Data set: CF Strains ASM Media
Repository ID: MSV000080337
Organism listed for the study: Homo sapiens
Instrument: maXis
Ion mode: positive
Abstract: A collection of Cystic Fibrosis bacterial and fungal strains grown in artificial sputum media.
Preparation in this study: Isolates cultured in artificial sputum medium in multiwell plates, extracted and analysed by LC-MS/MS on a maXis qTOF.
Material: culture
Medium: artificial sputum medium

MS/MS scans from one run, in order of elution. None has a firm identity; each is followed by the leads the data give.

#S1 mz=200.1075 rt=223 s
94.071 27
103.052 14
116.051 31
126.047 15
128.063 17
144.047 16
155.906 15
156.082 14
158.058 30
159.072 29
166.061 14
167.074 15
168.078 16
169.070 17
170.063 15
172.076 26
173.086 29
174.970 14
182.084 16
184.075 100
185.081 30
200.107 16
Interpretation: Precursor loses C2H4 to 172.076. Small ions: 156.082 C11H10N+. No confident formula. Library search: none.

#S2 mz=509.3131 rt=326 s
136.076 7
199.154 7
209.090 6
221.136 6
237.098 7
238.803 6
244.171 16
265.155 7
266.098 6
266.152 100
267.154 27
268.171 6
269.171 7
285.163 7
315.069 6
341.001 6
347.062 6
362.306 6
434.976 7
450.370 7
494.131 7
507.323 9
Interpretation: Best ion formula, uncertain: C32H42N2NaO2+. A better scan would help confirm this. Confidence 0.75.
Fragment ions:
- m/z 136.076 C8H10NO+
- m/z 237.098 C13H14N2NaO+
- m/z 244.171 C16H22NO+
- m/z 265.155 C17H22NaO+
- m/z 266.098 C20H12N+
- m/z 266.152 C16H21NNaO+
- m/z 268.171 C18H22NO+

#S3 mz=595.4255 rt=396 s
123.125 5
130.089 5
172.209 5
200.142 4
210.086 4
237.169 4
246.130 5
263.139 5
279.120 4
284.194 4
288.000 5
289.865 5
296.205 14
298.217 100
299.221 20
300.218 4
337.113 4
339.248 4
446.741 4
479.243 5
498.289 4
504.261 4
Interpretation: Best ion formula, uncertain: C40H55N2O2+. A better scan would help confirm this. Confidence 0.79.
Fragment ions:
- m/z 246.130 C18H16N+
- m/z 298.217 C20H28NO+

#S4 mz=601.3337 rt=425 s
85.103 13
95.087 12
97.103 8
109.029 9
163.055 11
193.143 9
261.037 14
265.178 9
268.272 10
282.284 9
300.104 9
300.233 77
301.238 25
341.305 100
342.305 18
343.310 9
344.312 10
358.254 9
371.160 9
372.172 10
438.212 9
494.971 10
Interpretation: A weak lead: LPI 18:0, C27H53O12P, [M+H]+. A better scan would help confirm this. Confidence 0.60.
Fragment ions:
- m/z 95.087 C7H11+
- m/z 109.029 C6H5O2+
- m/z 163.055 C13H7+
- m/z 193.143 C9H21O4+
- m/z 265.178 C16H25O3+
- m/z 341.305 C21H41O3+

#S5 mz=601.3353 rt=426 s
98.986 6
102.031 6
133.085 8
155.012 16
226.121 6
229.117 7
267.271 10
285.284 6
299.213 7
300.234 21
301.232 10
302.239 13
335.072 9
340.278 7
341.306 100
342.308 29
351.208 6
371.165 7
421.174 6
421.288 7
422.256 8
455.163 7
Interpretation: Likely the lipid LPI 18:0 (C27H53O12P, [M+H]+). Confidence 0.74.
Fragment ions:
- m/z 133.085 C6H13O3+
- m/z 335.072 C9H20O11P+
- m/z 341.306 C21H41O3+
- m/z 421.288 C25H42O3P+

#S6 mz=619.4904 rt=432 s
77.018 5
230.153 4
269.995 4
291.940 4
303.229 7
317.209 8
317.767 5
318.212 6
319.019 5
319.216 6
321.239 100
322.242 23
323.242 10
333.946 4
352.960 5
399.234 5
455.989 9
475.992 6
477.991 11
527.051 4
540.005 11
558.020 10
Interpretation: Ion formula C36H68NaO6+; adduct and structure open. A better scan would help confirm this. Confidence 0.91.
Fragment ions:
- m/z 303.229 C18H32NaO2+
- m/z 321.239 C18H34NaO3+
- m/z 323.242 C16H35O6+

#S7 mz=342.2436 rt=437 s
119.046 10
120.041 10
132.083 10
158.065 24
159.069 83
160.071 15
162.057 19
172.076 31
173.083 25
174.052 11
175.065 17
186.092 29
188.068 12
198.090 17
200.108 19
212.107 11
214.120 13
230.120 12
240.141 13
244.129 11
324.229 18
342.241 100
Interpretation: Ion formula C22H32NO2+; adduct and structure open. A better scan would help confirm this.

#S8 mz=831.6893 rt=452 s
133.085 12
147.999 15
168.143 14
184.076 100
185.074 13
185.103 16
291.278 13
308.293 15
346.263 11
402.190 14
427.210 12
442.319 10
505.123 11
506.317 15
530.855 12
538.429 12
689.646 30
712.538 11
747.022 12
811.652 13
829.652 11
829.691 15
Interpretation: Best ion formula, uncertain: C47H96N2O7P+. A better scan would help confirm this.

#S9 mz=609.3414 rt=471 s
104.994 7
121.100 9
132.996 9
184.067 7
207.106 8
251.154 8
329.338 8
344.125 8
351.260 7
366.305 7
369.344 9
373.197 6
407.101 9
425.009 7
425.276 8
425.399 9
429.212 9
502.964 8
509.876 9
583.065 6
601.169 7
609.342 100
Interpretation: Best ion formula, uncertain: C34H50NaO8+. This ion alone may not settle the call.

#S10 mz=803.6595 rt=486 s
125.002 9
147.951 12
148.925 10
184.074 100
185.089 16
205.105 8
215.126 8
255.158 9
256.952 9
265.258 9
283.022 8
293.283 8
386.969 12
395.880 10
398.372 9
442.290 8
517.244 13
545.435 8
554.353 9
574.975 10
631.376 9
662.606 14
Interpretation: A weak lead: SM 40:1;O3, C45H91N2O7P, [M+H]+. A better scan would help confirm this. Confidence 0.69.
Fragment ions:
- m/z 215.126 C11H19O4+
- m/z 255.158 C14H23O4+
- m/z 293.283 C20H37O+
- m/z 442.290 C20H45NO7P+
- m/z 545.435 C31H62O5P+
- m/z 662.606 C42H80NO4+

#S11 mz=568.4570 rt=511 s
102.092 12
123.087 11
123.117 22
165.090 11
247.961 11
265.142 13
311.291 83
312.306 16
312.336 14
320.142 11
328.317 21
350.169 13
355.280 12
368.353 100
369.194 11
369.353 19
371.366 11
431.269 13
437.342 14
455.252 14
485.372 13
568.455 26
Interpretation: Best ion formula, uncertain: C33H62NO6+. A better scan would help confirm this.

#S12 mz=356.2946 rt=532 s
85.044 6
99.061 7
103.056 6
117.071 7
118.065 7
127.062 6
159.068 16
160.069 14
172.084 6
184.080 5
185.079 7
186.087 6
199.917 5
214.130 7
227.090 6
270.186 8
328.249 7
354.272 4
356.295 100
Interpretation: Best ion formula, uncertain: C24H38NO+. A better scan would help confirm this.

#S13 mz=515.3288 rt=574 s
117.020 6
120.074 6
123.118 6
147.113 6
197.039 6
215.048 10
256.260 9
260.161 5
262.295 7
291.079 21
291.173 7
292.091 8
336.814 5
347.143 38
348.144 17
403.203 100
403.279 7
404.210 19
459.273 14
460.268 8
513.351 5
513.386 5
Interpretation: Best ion formula, uncertain: C31H48O4P+. A better scan would help confirm this. Confidence 0.72.
Fragment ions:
- m/z 123.118 C9H15+
- m/z 291.079 C15H16O4P+
- m/z 347.143 C19H24O4P+
- m/z 403.203 C23H32O4P+

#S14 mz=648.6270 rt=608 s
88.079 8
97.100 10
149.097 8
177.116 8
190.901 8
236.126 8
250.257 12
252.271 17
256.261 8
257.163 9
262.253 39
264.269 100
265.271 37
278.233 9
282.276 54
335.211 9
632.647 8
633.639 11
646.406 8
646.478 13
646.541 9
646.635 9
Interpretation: Ion C42H82NO3+, likely [M+H]+ of C42H81NO3; structure open. Confidence 0.82.
Fragment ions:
- m/z 149.097 C10H13O+
- m/z 252.271 C17H34N+
- m/z 262.253 C18H32N+
- m/z 264.269 C18H34N+

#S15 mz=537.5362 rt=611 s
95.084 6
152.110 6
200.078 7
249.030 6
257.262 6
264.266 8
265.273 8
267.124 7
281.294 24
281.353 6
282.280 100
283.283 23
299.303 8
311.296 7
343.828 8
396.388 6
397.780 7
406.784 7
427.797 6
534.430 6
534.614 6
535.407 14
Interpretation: Best ion formula, uncertain: C34H69N2O2+. Confidence 0.61.
Fragment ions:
- m/z 281.294 C18H37N2+
- m/z 282.280 C18H36NO+
- m/z 311.296 C20H39O2+
Possible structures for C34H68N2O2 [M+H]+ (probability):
- N-[2-(hexadecanoylamino)ethyl]hexadecanamide, CCCCCCCCCCCCCCCC(=O)NCCNC(=O)CCCCCCCCCCCCCCC 0.38
- something else 0.62
